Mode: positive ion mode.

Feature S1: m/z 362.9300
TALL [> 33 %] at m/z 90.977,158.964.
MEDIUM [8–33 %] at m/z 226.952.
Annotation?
Reads as salt cluster ion (C2H9O10SNa6+). Eluted at 7.5 min.

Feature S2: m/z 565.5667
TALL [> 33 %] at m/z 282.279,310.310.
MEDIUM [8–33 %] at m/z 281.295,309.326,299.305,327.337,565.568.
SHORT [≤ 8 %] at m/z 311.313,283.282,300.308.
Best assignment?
[M+H]+ of C36H72N2O2; probably N-[2-(hexadecanoylamino)ethyl]octadecanamide, CCCCCCCCCCCCCCCCCC(=O)NCCNC(=O)CCCCCCCCCCCCCCC or a near isomer. Class: Fatty Acyls. Eluted at 7.5 min.
Possible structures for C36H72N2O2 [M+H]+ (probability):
N-[2-(hexadecanoylamino)ethyl]octadecanamide, CCCCCCCCCCCCCCCCCC(=O)NCCNC(=O)CCCCCCCCCCCCCCC 73%
something else 27%

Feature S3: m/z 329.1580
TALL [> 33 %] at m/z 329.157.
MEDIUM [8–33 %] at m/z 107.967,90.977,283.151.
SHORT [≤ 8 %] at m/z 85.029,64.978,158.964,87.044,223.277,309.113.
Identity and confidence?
Best ion formula, uncertain: C14H26NaO7+. This ion alone may not settle the call. Eluted at 7.5 min.

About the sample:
Species: Homo sapiens
Instrument: Q Exactive
Method: C18 positive ESI, Q Exactive
Clinical group: healthy
Material: urine
Extract: methanol
Project: Amerindians UrbanizationGradient
